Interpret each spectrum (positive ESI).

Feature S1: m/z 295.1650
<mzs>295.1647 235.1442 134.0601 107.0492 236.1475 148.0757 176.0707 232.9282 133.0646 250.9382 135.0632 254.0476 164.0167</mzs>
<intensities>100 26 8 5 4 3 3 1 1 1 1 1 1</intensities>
<label>"precursor" "C13H19N2O2+ (C2H4O2 lost)" "C8H8NO+ (C7H15NO3 lost)" "C7H7O+ (C8H16N2O3 lost)" "" "C9H10NO+ (C6H13NO3 lost)" "C10H10NO2+ (C5H13NO2 lost)" "" "" "" "" "" ""</label>
What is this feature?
[M+H]+ of C15H22N2O4; a weak lead is H-Tyr-Leu-OH, CC(C)CC(NC(=O)C(N)Cc1ccc(O)cc1)C(=O)O or something close to it. This scan alone may not settle the call. (p = 0.60). RT = 108 s.
Candidates for C15H22N2O4 [M+H]+, with the chance of each: H-Tyr-Leu-OH, CC(C)CC(NC(=O)C(N)Cc1ccc(O)cc1)C(=O)O, p=0.05; H-Tyr-Ile-OH, CCC(C)C(NC(=O)C(N)Cc1ccc(O)cc1)C(=O)O, p=0.05; CCCCC(NC(=O)C(N)Cc1ccc(O)cc1)C(=O)O, p=0.03; not listed, p=0.87

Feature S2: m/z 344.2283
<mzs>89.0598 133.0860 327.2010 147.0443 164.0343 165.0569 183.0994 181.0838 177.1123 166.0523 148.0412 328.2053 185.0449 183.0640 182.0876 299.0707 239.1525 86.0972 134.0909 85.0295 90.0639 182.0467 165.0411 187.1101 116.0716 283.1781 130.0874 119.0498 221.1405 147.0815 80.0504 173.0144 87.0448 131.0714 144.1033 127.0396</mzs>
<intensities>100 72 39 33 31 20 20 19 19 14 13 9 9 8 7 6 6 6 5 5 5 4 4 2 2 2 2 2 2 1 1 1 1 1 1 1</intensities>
<label>"C4H9O2+ (*CCOCCO)" "C6H13O3+ (*CCOCCOCCO)" "C14H31O8+ (NH3 lost)" "C9H7O2+ (C5H27NO6 lost)" "" "" "" "" "C8H17O4+ (*CCOCCOCCOCCO)" "" "" "" "" "" "" "" "" "" "" "" "" "" "" "" "" "" "" "" "" "" "" "" "" "" "" ""</label>
What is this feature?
[M+NH4]+ of C14H30O8, probably heptaethylene glycol, OCCOCCOCCOCCOCCOCCOCCO. Likely class: Organooxygen compounds. (p = 0.88). RT = 108 s.
Candidates for C14H30O8 [M+NH4]+, with the chance of each: heptaethylene glycol, OCCOCCOCCOCCOCCOCCOCCO, p=0.88; not listed, p=0.12

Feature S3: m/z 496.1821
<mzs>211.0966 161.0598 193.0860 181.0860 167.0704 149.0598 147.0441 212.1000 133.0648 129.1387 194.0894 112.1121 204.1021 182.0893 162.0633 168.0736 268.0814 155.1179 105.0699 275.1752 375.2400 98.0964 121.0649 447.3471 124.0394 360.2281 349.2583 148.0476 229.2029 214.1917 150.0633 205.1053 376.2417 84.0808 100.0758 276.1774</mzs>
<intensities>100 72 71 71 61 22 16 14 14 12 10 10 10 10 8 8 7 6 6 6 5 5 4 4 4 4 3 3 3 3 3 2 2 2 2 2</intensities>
<label>"C11H15O4+" "C10H9O2+" "C11H13O3+" "C10H13O3+" "C9H11O3+" "C9H9O2+" "C9H7O2+" "" "C9H9O+" "" "" "C7H14N+" "C12H14NO2+" "" "" "" "C12H14NO6+" "" "C8H9+" "" "" "C6H12N+" "" "" "" "" "" "" "" "" "" "" "" "" "" ""</label>
Identity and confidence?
Tentative composition C23H30NO11+. (p = 0.81). RT = 108 s

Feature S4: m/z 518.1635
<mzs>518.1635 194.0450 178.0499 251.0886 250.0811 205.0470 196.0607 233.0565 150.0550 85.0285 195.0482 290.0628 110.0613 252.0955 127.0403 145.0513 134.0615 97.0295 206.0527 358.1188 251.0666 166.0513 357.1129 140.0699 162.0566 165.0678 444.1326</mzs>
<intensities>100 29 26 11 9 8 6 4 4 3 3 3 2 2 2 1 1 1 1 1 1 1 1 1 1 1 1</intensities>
<label>"precursor" "C9H8NO4+" "C9H8NO3+" "C11H16NaO5+" "C11H15NaO5+•" "C9H10NaO4+" "C9H10NO4+" "C14H10NaO2+" "C8H8NO2+" "C4H5O2+" "" "C12H13NNaO6+" "" "" "" "" "" "C5H5O2+" "" "" "" "" "" "" "" "" ""</label>
What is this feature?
Tentative composition C23H29NNaO11+. Another ion of the same compound would help confirm this. (p = 0.79). RT = 109 s

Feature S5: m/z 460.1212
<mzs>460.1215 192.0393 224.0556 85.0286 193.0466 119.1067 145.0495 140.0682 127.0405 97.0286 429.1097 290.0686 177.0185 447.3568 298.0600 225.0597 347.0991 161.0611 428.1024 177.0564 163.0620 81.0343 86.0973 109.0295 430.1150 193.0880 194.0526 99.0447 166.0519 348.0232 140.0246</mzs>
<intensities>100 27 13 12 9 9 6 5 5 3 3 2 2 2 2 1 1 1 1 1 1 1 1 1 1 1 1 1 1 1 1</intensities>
<label>"precursor" "C8H9NaO4+•" "C10H10NO5+" "C4H5O2+" "C8H10NaO4+" "C6H15O2+" "C6H9O4+" "C5H11NNaO2+" "" "C5H5O2+" "" "" "C9H5O4+" "" "" "" "" "" "" "" "" "" "" "" "" "" "" "" "" "" ""</label>
What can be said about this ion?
Likely formula C20H23NO10 ([M+Na]+, ion C20H23NNaO10+). Another ion of the same compound would help confirm this. (p = 0.73). RT = 109 s

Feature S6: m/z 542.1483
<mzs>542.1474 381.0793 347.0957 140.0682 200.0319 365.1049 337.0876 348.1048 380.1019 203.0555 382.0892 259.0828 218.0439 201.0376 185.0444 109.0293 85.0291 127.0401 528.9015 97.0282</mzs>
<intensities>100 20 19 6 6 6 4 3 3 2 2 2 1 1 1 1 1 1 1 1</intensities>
<label>"precursor" "C15H18NaO10+ (C6H11NO4 lost)" "C12H20NaO10+ (C9H9NO4 lost)" "C5H11NNaO2+" "C9H7NNaO3+" "C12H22NaO11+ (C9H7NO3 lost)" "" "C15H19NNaO7+ (C6H10O7 lost)" "" "C8H11O6+" "" "" "" "" "" "" "" "" "" ""</label>
What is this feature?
Likely formula C21H29NO14 ([M+Na]+, ion C21H29NNaO14+). (p = 0.89). RT = 109 s

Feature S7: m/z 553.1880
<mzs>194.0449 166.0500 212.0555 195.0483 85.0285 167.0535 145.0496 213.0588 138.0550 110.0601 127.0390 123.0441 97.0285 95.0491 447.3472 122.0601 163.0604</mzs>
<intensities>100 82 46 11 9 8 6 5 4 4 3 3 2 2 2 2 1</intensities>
<label>"C9H8NO4+" "C8H8NO3+" "C9H10NO5+" "" "C4H5O2+" "" "C6H9O4+" "" "C7H8NO2+" "" "" "" "" "" "" "" ""</label>
Annotation?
[M+NH4]+ of C21H29NO15; a weak lead is DIBOA dihexose, COc1ccc2c(c1)OC(OC1OC(CO)C(O)C(OC3OC(CO)C(O)C(O)C3O)C1O)C(=O)N2O or something close to it. (p = 0.53). RT = 109 s.
Candidates for C21H29NO15 [M+NH4]+, with the chance of each: DIBOA dihexose, COc1ccc2c(c1)OC(OC1OC(CO)C(O)C(OC3OC(CO)C(O)C(O)C3O)C1O)C(=O)N2O, p=0.26; COc1ccc2c(c1)OC(OC1OC(CO)C(O)C(O)C1O)C(=O)N2OC1OC(CO)C(O)C(O)C1O, p=0.13; COc1ccc2c(c1)OC(OC1OC(COC3OC(CO)C(O)C(O)C3O)C(O)C(O)C1O)C(=O)N2O (in silico), p=0.05; COc1ccc2c(c1)OC(OC1OC(CO)C(OC3OC(CO)C(O)C(O)C3O)C(O)C1O)C(=O)N2O (in silico), p=0.03; DIMBOA + O-Hex-Hex, COc1ccc2c(c1)OC(OC1OC(CO)C(O)C(O)C1OC1OC(CO)C(O)C(O)C1O)C(=O)N2O (in silico), p=0.03; not listed, p=0.50

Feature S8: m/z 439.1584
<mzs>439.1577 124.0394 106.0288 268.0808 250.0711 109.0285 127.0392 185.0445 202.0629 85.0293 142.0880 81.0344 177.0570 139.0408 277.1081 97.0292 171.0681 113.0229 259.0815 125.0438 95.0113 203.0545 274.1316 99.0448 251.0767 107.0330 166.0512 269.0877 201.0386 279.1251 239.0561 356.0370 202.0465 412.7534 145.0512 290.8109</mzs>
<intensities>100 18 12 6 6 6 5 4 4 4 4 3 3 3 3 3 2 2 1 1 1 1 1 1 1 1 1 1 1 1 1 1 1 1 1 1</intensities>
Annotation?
By mass alone: 127.0392 C6H7O3+, 124.0394 C6H6NO2+, 113.0229 C5H5O3+, 109.0285 C6H5O2+, 99.0448 C5H7O2+. No confident formula. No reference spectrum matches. RT = 110 s

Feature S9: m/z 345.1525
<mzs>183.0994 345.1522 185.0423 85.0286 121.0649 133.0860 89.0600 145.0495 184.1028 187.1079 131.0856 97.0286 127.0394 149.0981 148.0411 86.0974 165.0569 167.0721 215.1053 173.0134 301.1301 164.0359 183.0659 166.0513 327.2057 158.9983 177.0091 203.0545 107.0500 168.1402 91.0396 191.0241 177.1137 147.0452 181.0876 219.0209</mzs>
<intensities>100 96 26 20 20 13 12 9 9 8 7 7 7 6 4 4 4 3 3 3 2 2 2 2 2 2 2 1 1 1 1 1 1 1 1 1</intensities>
<label>"C8H16NaO3+ (C6H10O5 lost)" "precursor" "C6H10NaO5+ (C8H16O3 lost)" "C4H5O2+" "C8H9O+" "C6H13O3+" "C4H9O2+" "C6H9O4+" "" "" "C10H11+" "C5H5O2+" "C6H7O3+" "" "" "" "" "" "" "" "" "" "" "" "" "" "" "" "" "" "" "" "" "" "" ""</label>
What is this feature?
Tentative composition C14H26NaO8+. (p = 0.71). RT = 111 s

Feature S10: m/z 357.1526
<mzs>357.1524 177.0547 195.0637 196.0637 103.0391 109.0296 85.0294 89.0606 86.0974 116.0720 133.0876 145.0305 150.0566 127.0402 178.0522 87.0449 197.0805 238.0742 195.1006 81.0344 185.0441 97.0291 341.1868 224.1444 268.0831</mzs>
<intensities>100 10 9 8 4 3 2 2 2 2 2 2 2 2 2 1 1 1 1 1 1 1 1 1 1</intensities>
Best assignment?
By mass alone: 103.0391 C4H7O3+, 97.0291 C5H5O2+. No confident formula. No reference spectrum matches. RT = 112 s

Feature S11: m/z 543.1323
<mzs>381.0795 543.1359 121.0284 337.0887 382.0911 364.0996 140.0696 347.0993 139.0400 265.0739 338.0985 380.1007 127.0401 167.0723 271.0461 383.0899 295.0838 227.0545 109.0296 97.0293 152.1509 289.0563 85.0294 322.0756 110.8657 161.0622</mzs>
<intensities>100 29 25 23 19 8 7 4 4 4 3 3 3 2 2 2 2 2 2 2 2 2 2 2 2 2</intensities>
<label>"C15H18NaO10+ (C6H10O5 lost)" "precursor" "C7H5O2+" "C14H18NaO8+" "C17H18O10+•" "" "" "" "" "" "" "" "" "" "" "" "" "" "" "" "" "" "" "" "" ""</label>
What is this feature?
Tentative composition C21H28NaO15+. (p = 0.59). RT = 112 s

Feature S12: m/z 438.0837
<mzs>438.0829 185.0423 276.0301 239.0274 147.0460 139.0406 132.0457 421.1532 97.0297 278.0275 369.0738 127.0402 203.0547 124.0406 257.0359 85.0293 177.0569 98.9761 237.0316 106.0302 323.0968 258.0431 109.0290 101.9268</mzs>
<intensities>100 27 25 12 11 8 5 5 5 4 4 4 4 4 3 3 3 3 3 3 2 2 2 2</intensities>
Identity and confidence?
Mass differences fit C6H10O5 to 276.0301. By mass alone: 109.0290 C6H5O2+. No confident formula. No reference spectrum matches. RT = 113 s

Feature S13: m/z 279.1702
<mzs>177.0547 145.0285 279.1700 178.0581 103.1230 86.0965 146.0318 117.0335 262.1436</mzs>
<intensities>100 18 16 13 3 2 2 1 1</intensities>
<label>"C10H9O3+ feruloyl acylium" "C9H5O2+ (C6H18N2O lost)" "precursor" "" "" "" "" "" ""</label>
Identity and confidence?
[M+H]+ of C15H22N2O3, probably Feruloylcadaverine, COc1cc(C=CC(=O)NCCCCCN)ccc1O. (p = 0.72). RT = 114 s.
Candidates for C15H22N2O3 [M+H]+, with the chance of each: Feruloylcadaverine, COc1cc(C=CC(=O)NCCCCCN)ccc1O, p=0.72; not listed, p=0.28

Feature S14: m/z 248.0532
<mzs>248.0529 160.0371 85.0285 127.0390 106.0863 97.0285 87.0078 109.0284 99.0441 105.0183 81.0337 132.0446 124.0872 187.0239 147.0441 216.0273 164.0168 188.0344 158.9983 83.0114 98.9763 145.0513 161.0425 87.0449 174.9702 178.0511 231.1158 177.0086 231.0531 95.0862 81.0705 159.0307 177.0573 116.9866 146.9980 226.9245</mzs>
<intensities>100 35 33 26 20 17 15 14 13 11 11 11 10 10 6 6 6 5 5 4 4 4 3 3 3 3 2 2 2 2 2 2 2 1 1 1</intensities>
<label>"precursor" "C7H7NNaO2+ (C3H4O3 lost)" "C4H5O2+ (C6H6NNaO3 lost)" "C6H7O3+ (C4H4NNaO2 lost)" "" "C5H5O2+ (C5H6NNaO3 lost)" "C3H3O3+ (C7H8NNaO2 lost)" "C6H5O2+ (C4H6NNaO3 lost)" "C5H7O2+ (C5H4NNaO3 lost)" "C3H5O4+ (C7H6NNaO lost)" "C5H5O+ (C5H6NNaO4 lost)" "C8H6NO+ (C2H5NaO4 lost)" "" "C8H6NNaO3+•" "C9H7O2+ (CH4NNaO3 lost)" "C9H7NNaO4+ (CH4O lost)" "" "C10H6NO3+ (H5NaO2 lost)" "" "C2H4NaO2+ (C8H7NO3 lost)" "" "" "" "C4H7O2+ (C6H4NNaO3 lost)" "" "" "" "" "" "C7H11+ (C3NNaO5 lost)" "C6H9+ (C4H2NNaO5 lost)" "" "" "" "" ""</label>
Which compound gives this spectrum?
Likely formula C10H11NO5 ([M+Na]+, ion C10H11NNaO5+). Another ion of the same compound would help confirm this. (p = 0.88). RT = 114 s

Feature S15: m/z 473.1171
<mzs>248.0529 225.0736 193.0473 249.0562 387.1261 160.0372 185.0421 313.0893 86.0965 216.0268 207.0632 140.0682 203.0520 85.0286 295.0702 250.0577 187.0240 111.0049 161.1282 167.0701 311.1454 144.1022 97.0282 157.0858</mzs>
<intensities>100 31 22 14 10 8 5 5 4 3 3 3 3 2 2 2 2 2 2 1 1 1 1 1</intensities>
<label>"C10H11NNaO5+" "C9H14NaO5+" "C8H10NaO4+" "" "" "C7H7NNaO2+" "C6H10NaO5+" "" "" "" "" "" "" "" "" "" "" "" "" "" "" "" "" ""</label>
Best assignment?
Tentative composition C20H22N2NaO10+. (p = 0.57). RT = 114 s

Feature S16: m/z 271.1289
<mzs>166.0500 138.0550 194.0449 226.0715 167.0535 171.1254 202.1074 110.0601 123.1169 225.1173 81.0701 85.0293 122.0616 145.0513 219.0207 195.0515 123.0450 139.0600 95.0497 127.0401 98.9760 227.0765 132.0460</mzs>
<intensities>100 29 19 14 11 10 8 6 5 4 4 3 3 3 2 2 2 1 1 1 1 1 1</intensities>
<label>"C8H8NO3+ (C4H11NO2 lost)" "C7H8NO2+ (C5H11NO3 lost)" "C9H8NO4+ (C3H11NO lost)" "C10H12NO5+ (C2H7N lost)" "" "" "C9H16NO4+ (C3H3NO lost)" "C6H8NO+ (C6H11NO4 lost)" "C9H15+ (C3H4N2O5 lost)" "" "" "" "" "" "" "" "" "" "" "" "" "" ""</label>
Identity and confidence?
Tentative composition C12H19N2O5+. (p = 0.52). RT = 114 s.
Candidates for C12H15NO5 [M+NH4]+, with the chance of each: CCOC1Oc2cc(OC)ccc2N(OC)C1=O (in silico), p=0.11; not listed, p=0.89

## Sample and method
Organism: Zea mays
Mass spectrometer: Q-Exactive
Preparation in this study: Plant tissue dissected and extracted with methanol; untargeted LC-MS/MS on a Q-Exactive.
Material: corn plant tissue
Extract: methanol
Treatment: untreated control
Project: Corn-Bacillus Interaction V
